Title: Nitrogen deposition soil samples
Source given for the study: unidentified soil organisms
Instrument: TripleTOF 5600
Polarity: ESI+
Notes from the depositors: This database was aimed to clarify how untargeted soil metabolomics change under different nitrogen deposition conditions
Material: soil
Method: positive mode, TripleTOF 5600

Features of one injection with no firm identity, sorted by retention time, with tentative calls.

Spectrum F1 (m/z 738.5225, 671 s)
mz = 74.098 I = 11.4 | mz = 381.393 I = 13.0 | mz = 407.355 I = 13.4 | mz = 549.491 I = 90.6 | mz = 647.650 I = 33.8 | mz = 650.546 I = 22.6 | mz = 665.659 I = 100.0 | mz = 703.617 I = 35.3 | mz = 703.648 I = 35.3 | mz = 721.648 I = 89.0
Tentative composition C38H77NO10P+. A better scan would help confirm this.

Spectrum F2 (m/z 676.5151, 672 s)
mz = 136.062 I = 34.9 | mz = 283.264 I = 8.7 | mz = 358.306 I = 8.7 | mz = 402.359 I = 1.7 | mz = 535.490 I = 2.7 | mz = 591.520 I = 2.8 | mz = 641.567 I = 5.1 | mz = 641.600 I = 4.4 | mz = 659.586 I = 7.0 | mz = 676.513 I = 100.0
Ranked ion formulas (unconfirmed): C40H70NO7+ 0.28.

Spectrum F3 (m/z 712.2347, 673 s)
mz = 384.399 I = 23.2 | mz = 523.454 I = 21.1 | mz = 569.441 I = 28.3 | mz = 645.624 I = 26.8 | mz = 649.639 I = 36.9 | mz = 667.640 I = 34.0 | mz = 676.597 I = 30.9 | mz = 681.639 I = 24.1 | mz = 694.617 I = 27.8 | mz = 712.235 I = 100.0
No annotation.

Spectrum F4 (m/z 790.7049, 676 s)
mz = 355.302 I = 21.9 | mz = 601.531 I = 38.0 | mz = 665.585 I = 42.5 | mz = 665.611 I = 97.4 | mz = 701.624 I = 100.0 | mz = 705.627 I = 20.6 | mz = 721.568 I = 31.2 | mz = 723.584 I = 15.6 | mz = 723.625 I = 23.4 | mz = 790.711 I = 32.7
Unknown.

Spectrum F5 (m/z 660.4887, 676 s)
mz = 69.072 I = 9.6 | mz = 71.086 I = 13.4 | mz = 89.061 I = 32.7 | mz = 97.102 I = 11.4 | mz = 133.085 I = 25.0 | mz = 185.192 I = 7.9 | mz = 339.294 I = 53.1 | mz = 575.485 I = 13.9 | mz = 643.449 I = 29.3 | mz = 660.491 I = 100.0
Tentative composition C32H70NO12+. Confidence 0.79.
Peak formulas, by exact mass: 71.086: C5H11+ | 89.061: C4H9O2+ | 97.102: C7H13+ | 133.085: C6H13O3+ | 185.192: C12H25O+ | 660.491: C32H70NO12+ precursor

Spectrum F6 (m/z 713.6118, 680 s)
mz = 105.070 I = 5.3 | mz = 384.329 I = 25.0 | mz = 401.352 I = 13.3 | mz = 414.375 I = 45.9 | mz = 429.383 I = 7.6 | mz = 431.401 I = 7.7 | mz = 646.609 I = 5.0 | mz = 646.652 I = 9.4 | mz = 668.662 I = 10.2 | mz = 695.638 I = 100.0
Tentative composition C42H82NO7+. The selected precursor is its M+1 isotope peak.

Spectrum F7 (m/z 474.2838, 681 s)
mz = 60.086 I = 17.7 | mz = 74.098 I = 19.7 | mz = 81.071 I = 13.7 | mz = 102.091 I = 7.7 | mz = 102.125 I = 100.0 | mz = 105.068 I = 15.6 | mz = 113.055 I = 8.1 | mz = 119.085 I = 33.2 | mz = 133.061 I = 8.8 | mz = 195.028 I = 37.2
By mass alone: 81.071 C6H9+, 74.098 C4H12N+.

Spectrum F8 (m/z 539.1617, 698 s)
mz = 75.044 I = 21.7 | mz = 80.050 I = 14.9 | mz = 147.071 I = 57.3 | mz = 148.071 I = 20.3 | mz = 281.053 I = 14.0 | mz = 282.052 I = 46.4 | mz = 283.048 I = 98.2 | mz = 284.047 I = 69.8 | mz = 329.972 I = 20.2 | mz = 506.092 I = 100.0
By mass alone: 80.050 C5H6N+, 75.044 C3H7O2+.

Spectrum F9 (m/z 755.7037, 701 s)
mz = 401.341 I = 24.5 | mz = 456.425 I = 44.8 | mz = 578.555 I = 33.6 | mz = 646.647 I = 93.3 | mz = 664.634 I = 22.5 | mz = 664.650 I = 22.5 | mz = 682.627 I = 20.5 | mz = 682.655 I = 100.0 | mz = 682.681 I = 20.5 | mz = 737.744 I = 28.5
No confident match or formula.

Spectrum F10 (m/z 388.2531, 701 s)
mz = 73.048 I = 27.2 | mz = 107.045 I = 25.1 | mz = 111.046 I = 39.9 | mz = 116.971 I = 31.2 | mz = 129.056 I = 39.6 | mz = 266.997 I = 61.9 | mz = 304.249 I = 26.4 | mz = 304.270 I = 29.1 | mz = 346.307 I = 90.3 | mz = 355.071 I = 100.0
By mass alone: 111.046 C6H7O2+.

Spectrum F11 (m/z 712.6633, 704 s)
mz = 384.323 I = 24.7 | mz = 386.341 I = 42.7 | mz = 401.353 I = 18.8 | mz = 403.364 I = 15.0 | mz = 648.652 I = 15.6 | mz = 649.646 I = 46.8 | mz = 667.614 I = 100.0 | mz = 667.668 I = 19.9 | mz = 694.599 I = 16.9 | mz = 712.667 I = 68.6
Mass differences fit CH2O2 + H2O to 648.652.

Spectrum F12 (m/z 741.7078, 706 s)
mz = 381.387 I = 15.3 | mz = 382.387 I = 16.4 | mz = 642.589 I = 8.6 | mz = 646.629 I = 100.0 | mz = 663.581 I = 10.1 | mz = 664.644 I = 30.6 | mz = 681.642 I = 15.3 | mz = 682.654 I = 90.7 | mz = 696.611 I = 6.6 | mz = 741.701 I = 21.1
Ranked ion formulas (unconfirmed): C45H93N2O5+ 0.29.

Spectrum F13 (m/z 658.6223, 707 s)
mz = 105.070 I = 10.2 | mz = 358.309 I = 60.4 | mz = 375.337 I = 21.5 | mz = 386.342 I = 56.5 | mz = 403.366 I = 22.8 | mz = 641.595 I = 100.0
Tentative composition C42H80N3O2+. Confidence 0.65.
Peak formulas, by exact mass: 105.070: C8H9+ | 358.309: C24H40NO+ | 375.337: C24H43N2O+ | 386.342: C26H44NO+ | 403.366: C26H47N2O+ | 641.595: C42H77N2O2+ loss of NH3
Possible structures for C42H76N2O2 [M+NH4]+ (probability): CCCCCCCCCCCCCCCCCC(=O)NCc1cccc(CNC(=O)CCCCCCCCCCCCCCC)c1 (in silico) (0.20) | not listed (0.80)

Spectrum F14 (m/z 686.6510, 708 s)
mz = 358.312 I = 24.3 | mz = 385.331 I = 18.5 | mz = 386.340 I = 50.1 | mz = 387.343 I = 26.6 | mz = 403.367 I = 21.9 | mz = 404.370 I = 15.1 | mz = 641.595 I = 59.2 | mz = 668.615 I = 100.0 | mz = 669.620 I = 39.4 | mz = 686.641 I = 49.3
Likely formula C44H80N2O2 ([M+NH4]+, ion C44H84N3O2+). Confidence 0.72.
Peak formulas, by exact mass: 358.312: C24H40NO+ | 386.340: C26H44NO+ | 403.367: C26H47N2O+ | 641.595: C42H77N2O2+ loss of C2H7N
Possible structures for C44H80N2O2 [M+NH4]+ (probability): CCCCCCCCCCCCCCCCCC(=O)NCc1cccc(CNC(=O)CCCCCCCCCCCCCCCCC)c1 (0.48) | CCCCCCCCCCCCCCCCCC(=O)NCc1ccc(CNC(=O)CCCCCCCCCCCCCCCCC)cc1 (0.03) | not listed (0.49)

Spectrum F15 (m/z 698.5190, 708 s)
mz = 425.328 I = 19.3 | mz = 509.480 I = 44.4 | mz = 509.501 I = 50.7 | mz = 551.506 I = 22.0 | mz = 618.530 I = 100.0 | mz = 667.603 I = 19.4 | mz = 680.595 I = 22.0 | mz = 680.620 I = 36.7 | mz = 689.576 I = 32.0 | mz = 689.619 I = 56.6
Unknown.

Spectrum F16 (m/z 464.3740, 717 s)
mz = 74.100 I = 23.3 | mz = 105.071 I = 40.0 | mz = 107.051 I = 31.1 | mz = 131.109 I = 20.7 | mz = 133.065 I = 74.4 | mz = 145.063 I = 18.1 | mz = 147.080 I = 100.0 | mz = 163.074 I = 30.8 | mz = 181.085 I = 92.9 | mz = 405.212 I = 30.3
Tentative composition C28H50NO4+. Confidence 0.72.
Peak formulas, by exact mass: 105.071: C8H9+ | 133.065: C9H9O+ | 145.063: C10H9O+ | 147.080: C10H11O+ | 181.085: C10H13O3+

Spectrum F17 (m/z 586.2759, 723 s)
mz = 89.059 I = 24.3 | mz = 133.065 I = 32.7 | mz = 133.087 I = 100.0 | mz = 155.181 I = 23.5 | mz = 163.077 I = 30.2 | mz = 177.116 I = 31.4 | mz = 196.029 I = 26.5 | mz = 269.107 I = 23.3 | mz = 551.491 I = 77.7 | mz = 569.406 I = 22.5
By mass alone: 155.181 C11H23+, 89.059 C4H9O2+.

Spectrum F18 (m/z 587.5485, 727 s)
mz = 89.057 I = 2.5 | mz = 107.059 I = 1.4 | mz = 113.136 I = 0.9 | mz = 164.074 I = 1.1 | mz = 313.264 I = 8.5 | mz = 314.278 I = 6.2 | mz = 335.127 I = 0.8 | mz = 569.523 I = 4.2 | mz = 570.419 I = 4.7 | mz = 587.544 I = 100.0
The ion is C36H72N2NaO2+. This ion alone may not settle the call.

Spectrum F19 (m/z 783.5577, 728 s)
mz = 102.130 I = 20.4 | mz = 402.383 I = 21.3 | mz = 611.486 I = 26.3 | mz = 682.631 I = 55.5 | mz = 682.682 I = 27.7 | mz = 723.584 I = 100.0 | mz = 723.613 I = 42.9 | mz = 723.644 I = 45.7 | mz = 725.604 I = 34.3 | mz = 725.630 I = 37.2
Tentative composition C50H72N4NaO2+. This ion alone may not settle the call. Some main peaks are unassigned, so the spectrum may be mixed.

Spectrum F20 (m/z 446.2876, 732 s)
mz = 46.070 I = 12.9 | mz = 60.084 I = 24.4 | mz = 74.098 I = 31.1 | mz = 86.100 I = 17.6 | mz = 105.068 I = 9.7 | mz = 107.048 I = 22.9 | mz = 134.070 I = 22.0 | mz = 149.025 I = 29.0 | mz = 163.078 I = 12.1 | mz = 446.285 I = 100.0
By mass alone: 74.098 C4H12N+.

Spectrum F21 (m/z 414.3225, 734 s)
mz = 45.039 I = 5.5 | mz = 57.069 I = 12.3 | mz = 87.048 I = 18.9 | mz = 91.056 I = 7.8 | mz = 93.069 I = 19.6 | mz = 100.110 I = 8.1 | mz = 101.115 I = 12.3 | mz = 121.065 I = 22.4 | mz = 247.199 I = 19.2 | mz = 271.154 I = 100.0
Tentative composition C23H44NO5+. A better scan would help confirm this. Confidence 0.72.
Peak formulas, by exact mass: 57.069: C4H9+ | 91.056: C7H7+ | 93.069: C7H9+ | 121.065: C8H9O+ | 271.154: C14H23O5+

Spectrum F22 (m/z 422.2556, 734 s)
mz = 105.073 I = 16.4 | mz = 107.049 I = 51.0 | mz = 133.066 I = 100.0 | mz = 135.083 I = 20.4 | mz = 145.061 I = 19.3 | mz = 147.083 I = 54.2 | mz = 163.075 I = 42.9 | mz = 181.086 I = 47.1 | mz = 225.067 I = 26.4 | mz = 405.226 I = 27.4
Likely formula C23H32O6 ([M+NH4]+, ion C23H36NO6+). Confidence 0.84.
Peak formulas, by exact mass: 107.049: C7H7O+ | 133.066: C9H9O+ | 163.075: C10H11O2+ | 181.086: C10H13O3+ | 405.226: C23H33O6+ loss of NH3

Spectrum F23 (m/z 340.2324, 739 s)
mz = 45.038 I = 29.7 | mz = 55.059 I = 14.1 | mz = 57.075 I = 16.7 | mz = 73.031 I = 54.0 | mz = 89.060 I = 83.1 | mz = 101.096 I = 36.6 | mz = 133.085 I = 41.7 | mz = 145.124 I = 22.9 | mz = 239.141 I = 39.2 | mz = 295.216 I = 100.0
By mass alone: 89.060 C4H9O2+.

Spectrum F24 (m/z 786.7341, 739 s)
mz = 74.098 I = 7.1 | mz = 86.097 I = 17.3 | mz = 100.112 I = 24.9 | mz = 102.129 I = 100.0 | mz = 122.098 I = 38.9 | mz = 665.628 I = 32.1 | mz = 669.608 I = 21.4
By mass alone: 122.098 C8H12N+, 102.129 C6H16N+, 100.112 C6H14N+, 86.097 C5H12N+.

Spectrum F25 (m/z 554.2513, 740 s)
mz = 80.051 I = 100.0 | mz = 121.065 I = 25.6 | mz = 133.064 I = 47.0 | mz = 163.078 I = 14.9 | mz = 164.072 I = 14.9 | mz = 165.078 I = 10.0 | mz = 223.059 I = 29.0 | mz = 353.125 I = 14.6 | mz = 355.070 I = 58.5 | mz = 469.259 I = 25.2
By mass alone: 80.051 C5H6N+.

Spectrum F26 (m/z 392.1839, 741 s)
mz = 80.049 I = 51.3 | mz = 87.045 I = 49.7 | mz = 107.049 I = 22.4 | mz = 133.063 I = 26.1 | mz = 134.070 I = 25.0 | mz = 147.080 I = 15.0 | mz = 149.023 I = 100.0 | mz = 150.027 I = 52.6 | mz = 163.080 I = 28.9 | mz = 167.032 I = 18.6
By mass alone: 87.045 C4H7O2+.

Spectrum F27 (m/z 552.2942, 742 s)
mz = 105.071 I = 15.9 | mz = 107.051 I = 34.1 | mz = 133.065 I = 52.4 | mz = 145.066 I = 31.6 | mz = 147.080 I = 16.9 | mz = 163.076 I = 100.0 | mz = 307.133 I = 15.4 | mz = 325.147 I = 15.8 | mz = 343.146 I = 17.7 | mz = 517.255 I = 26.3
Mass differences fit H2O + NH3 to 517.255. By mass alone: 105.071 C8H9+.

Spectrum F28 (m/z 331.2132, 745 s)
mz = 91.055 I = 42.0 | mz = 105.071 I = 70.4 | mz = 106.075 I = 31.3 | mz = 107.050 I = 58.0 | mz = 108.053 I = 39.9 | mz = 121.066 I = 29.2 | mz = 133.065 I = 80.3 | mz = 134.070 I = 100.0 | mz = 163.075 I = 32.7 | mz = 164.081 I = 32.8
By mass alone: 105.071 C8H9+, 91.055 C7H7+.

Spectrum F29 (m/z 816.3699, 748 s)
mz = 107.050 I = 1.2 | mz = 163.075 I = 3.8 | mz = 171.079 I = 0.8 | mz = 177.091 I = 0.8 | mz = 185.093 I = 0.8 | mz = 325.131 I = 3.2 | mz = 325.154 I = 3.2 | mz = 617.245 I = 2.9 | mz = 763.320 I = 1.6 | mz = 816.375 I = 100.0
No confident match or formula.

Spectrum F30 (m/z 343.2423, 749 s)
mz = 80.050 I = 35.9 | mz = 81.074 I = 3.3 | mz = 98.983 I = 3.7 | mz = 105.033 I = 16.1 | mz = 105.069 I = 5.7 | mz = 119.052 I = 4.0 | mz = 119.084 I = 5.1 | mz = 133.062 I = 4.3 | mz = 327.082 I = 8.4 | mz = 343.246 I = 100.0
By mass alone: 80.050 C5H6N+. Ranked ion formulas (unconfirmed): C18H35N2O2S+ 0.15.
